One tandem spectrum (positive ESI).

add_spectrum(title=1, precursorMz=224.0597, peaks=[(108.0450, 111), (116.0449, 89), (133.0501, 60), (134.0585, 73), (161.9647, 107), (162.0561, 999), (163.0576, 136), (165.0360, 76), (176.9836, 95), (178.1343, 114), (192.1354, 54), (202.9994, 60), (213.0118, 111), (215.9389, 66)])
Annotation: By mass alone: 108.0450 C6H6NO+. Elutes at 34 s.

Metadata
Sample origin: Homo sapiens
Mass spectrometer: maXis
Study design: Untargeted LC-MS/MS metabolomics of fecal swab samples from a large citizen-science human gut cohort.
Material: feces
Clinical group: unhealthy (not otherwise specified)
Extract: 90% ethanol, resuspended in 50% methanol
Title: AmericanGut3K dataset
Keywords: Fecal
Accession: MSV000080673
